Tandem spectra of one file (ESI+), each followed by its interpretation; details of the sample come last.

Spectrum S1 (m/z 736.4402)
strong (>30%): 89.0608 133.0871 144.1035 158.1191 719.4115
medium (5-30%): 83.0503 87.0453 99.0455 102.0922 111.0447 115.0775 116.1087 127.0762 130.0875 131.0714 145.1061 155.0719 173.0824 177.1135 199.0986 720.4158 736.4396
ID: Best ion formula, uncertain: C32H66NO17+. This spectrum alone may not be enough to confirm it. Estimated probability 0.52. tR 4.0 min.
Peaks: 83.0503 = C5H7O+; 87.0453 = C4H7O2+; 89.0608 = C4H9O2+; 99.0455 = C5H7O2+; 111.0447 = C6H7O2+; 127.0762 = C7H11O2+; 131.0714 = C6H11O3+; 133.0871 = C6H13O3+; 155.0719 = C8H11O3+; 158.1191 = C8H16NO2+; 173.0824 = C8H13O4+; 177.1135 = C8H17O4+; 199.0986 = C10H15O4+; 719.4115 = C32H63O17+; 736.4396 = C32H66NO17+ precursor

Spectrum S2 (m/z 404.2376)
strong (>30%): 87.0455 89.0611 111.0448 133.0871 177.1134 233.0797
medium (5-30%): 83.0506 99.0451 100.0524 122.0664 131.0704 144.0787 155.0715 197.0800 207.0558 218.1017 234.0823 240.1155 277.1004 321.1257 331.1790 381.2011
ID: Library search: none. No confident formula. By mass alone: 89.0611 C4H9O2+, 87.0455 C4H7O2+, 83.0506 C5H7O+. Commonly read as 89.0611 (polyethylene glycol unit), though other structures fit. tR 4.2 min.

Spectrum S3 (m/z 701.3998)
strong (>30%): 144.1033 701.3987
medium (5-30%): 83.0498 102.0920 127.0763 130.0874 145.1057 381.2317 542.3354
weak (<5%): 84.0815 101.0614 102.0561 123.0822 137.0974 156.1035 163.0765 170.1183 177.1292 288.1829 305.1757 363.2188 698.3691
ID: Best ion formula, uncertain: C30H62NaO16+. This ion alone may not settle the call. Some main peaks are unassigned, so the spectrum may be mixed. tR 4.1 min.

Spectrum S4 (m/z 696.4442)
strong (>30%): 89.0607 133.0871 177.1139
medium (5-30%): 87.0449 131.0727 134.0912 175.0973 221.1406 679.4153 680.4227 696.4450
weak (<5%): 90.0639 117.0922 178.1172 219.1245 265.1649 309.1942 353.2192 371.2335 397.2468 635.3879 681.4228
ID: Tentatively HO-PEG15-OH, OCCOCCOCCOCCOCCOCCOCCOCCOCCOCCOCCOCCOCCOCCOCCO or a related isomer (C30H62O16, [M+NH4]+). This scan alone may not settle the call. Estimated probability 0.68. tR 4.1 min.
Candidates for C30H62O16 [M+NH4]+, with the chance of each: HO-PEG15-OH, OCCOCCOCCOCCOCCOCCOCCOCCOCCOCCOCCOCCOCCOCCOCCO: 39%; other: 61%
Peaks: 87.0449 = C4H7O2+; 89.0607 = C4H9O2+; 133.0871 = C6H13O3+; 175.0973 = C8H15O4+; 177.1139 = C8H17O4+; 221.1406 = C10H21O5+; 265.1649 = C12H25O6+; 679.4153 = C30H63O16+; 696.4450 = C30H66NO16+ precursor

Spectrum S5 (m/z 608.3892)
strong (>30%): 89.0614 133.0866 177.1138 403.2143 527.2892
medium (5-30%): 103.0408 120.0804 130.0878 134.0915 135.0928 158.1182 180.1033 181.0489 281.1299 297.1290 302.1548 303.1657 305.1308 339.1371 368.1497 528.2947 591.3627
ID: Best ion formula, uncertain: C26H58NO14+. Estimated probability 0.76. tR 4.0 min.
Peaks: 133.0866 = C6H13O3+; 158.1182 = C8H16NO2+; 177.1138 = C8H17O4+; 180.1033 = C10H14NO2+; 181.0489 = C9H9O4+; 302.1548 = C21H20NO+; 591.3627 = C26H55O14+

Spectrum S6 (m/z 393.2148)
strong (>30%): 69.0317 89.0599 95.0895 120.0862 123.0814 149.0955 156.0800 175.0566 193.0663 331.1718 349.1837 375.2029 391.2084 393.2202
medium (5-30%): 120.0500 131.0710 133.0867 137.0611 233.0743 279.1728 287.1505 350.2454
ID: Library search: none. No confident formula. Losses from the precursor: H2O to 375.2029. By mass alone: 89.0599 C4H9O2+. Commonly read as 89.0599 (polyethylene glycol unit), though other structures fit. tR 4.1 min.

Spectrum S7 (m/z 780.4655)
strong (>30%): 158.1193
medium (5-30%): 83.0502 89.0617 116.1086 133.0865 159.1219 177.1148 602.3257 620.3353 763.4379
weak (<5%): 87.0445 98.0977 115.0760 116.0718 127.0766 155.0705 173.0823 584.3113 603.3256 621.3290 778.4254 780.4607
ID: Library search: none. No confident formula. By mass alone: 158.1193 C8H16NO2+, 116.1086 C6H14NO+, 83.0502 C5H7O+. tR 4.1 min.

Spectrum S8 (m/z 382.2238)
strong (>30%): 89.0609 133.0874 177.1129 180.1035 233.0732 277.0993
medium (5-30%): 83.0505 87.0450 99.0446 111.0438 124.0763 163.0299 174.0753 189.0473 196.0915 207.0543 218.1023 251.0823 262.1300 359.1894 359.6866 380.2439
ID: Best ion formula, uncertain: C20H32NO6+. This scan alone may not settle the call. Estimated probability 0.83. tR 4.1 min.
Candidates for C20H33NO7 [M+H-H2O]+, with the chance of each: candoxatrilat, COCCOCC(CC1(C(=O)NC2CCC(C(=O)O)CC2)CCCC1)C(=O)O: 11%; other: 89%
Peaks: 83.0505 = C5H7O+; 87.0450 = C4H7O2+; 89.0609 = C4H9O2+; 99.0446 = C5H7O2+; 111.0438 = C6H7O2+; 124.0763 = C7H10NO+; 133.0874 = C6H13O3+; 174.0753 = C7H12NO4+; 177.1129 = C8H17O4+; 180.1035 = C10H14NO2+; 218.1023 = C9H16NO5+; 262.1300 = C11H20NO6+

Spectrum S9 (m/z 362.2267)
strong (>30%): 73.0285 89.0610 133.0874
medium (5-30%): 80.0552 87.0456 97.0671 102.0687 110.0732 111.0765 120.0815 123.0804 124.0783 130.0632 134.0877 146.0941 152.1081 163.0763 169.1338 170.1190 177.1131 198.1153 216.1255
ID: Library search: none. No confident formula. By mass alone: 120.0815 C8H10N+, 89.0610 C4H9O2+, 87.0456 C4H7O2+, 73.0285 C3H5O2+. Commonly read as 120.0815 (phenylalanine immonium), 89.0610 (polyethylene glycol unit), though other structures fit. tR 4.1 min.

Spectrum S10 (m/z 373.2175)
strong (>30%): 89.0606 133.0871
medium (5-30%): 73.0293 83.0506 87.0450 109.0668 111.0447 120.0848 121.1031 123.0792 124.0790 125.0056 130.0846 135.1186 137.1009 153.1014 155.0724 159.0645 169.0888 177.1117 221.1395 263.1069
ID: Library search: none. No confident formula. By mass alone: 89.0606 C4H9O2+, 87.0450 C4H7O2+, 83.0506 C5H7O+, 73.0293 C3H5O2+. Commonly read as 89.0606 (polyethylene glycol unit), though other structures fit. tR 4.1 min.

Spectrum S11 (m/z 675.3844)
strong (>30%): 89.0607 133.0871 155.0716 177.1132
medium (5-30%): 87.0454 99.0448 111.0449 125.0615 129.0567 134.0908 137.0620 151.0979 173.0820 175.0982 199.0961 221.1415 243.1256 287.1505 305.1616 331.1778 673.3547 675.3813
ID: Best ion formula, uncertain: C30H59O16+. This ion alone may not settle the call. Estimated probability 0.61. tR 4.0 min.
Peaks: 87.0454 = C4H7O2+; 89.0607 = C4H9O2+; 99.0448 = C5H7O2+; 111.0449 = C6H7O2+; 133.0871 = C6H13O3+; 151.0979 = C6H15O4+; 155.0716 = C8H11O3+; 173.0820 = C8H13O4+; 175.0982 = C8H15O4+; 177.1132 = C8H17O4+; 199.0961 = C10H15O4+; 287.1505 = C14H23O6+; 305.1616 = C14H25O7+; 331.1778 = C16H27O7+; 675.3813 = C30H59O16+ precursor

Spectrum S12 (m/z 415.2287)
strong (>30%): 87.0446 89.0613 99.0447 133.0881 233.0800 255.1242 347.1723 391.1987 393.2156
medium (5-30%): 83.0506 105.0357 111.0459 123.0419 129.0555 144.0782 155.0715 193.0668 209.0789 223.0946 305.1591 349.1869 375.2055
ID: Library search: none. No confident formula. By mass alone: 89.0613 C4H9O2+, 87.0446 C4H7O2+, 83.0506 C5H7O+. Commonly read as 89.0613 (polyethylene glycol unit), though other structures fit. tR 4.2 min.

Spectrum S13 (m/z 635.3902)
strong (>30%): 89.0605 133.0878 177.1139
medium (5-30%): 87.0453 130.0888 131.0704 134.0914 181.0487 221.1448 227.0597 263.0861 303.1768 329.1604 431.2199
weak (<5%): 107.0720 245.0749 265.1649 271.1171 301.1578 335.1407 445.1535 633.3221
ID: Composition C28H59O15+; not identified further. Likely class: Organooxygen compounds. This scan alone may not settle the call. Estimated probability 0.97. tR 4.0 min.
Peaks: 87.0453 = C4H7O2+; 89.0605 = C4H9O2+; 131.0704 = C6H11O3+; 177.1139 = C8H17O4+; 181.0487 = C9H9O4+; 265.1649 = C12H25O6+; 271.1171 = C13H19O6+; 303.1768 = C22H23O+; 329.1604 = C16H25O7+

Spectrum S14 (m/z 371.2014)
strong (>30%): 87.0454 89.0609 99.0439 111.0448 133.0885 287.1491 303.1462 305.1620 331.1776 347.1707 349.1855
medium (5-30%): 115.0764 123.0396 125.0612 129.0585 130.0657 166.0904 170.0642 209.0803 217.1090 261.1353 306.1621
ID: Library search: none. No confident formula. By mass alone: 130.0657 C9H8N+, 125.0612 C7H9O2+, 115.0764 C6H11O2+, 89.0609 C4H9O2+, 87.0454 C4H7O2+. Commonly read as 130.0657 (indole methylene), 89.0609 (polyethylene glycol unit), though other structures fit. tR 4.0 min.

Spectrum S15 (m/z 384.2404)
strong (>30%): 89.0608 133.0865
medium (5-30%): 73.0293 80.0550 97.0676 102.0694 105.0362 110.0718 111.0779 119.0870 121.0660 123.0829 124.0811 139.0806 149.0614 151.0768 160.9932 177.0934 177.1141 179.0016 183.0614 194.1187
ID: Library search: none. No confident formula. By mass alone: 121.0660 C8H9O+, 119.0870 C9H11+, 89.0608 C4H9O2+, 73.0293 C3H5O2+. Commonly read as 89.0608 (polyethylene glycol unit), though other structures fit. tR 4.2 min.

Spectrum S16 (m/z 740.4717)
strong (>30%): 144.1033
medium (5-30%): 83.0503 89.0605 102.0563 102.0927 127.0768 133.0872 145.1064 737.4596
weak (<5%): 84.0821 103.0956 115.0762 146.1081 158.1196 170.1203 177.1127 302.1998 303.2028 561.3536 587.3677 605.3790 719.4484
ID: Best ion formula, uncertain: C32H70NO17+. This scan alone may not settle the call. Estimated probability 0.71. tR 4.1 min.
Peaks: 83.0503 = C5H7O+; 89.0605 = C4H9O2+; 127.0768 = C7H11O2+; 133.0872 = C6H13O3+; 177.1127 = C8H17O4+; 561.3536 = C25H53O13+

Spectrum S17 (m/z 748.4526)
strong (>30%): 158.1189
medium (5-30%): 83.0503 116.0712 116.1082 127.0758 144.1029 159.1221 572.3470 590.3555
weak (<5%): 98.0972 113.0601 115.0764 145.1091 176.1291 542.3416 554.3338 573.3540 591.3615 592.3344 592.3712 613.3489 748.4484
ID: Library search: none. Ranked ion formulas (unconfirmed): C37H66NO14+ 0.12. By mass alone: 158.1189 C8H16NO2+, 116.1082 C6H14NO+, 116.0712 C5H10NO2+, 83.0503 C5H7O+. tR 3.9 min.

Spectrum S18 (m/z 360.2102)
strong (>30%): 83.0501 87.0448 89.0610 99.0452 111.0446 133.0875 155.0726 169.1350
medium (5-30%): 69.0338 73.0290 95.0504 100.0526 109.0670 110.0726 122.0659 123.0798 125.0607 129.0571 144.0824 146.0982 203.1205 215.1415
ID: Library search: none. No confident formula. By mass alone: 169.1350 C9H17N2O+, 144.0824 C10H10N+, 99.0452 C5H7O2+, 95.0504 C6H7O+, 89.0610 C4H9O2+, 87.0448 C4H7O2+, 83.0501 C5H7O+, 73.0290 C3H5O2+. Commonly read as 89.0610 (polyethylene glycol unit), though other structures fit. tR 4.0 min.

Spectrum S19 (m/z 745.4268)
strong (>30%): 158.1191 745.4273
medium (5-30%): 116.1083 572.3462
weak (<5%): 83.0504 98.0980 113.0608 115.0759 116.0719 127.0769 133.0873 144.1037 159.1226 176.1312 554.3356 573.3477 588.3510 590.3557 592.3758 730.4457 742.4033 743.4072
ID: Best ion formula, uncertain: C32H66NaO17+. This ion alone may not settle the call. tR 4.1 min.

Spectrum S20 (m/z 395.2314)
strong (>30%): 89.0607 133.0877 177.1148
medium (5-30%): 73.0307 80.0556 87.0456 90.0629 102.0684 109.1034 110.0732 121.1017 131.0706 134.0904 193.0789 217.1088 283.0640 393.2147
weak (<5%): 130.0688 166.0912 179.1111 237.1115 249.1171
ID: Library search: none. No confident formula. By mass alone: 121.1017 C9H13+, 89.0607 C4H9O2+, 87.0456 C4H7O2+. Commonly read as 89.0607 (polyethylene glycol unit), though other structures fit. tR 4.2 min.

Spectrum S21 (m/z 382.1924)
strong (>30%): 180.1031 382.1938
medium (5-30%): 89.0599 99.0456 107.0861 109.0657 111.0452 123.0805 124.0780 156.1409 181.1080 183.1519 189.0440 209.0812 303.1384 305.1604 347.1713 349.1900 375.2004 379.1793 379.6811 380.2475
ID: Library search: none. No confident formula. By mass alone: 111.0452 C6H7O2+, 107.0861 C8H11+, 99.0456 C5H7O2+, 89.0599 C4H9O2+. Commonly read as 89.0599 (polyethylene glycol unit), though other structures fit. tR 4.0 min.

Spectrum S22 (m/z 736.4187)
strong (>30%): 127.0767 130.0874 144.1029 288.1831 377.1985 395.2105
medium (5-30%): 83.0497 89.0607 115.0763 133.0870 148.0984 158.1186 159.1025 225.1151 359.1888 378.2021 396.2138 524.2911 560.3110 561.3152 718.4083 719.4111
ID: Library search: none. Ranked ion formulas (unconfirmed): C41H58N3O9+ 0.11. Losses from the precursor: H2O to 718.4083. By mass alone: 130.0874 C6H12NO2+, 127.0767 C7H11O2+, 89.0607 C4H9O2+. tR 4.0 min.

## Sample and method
Species: Homo sapiens
MS platform: maXis
Extract: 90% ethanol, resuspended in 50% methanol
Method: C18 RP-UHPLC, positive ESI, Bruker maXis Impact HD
Material: feces (swab extract)
Project: feeding study
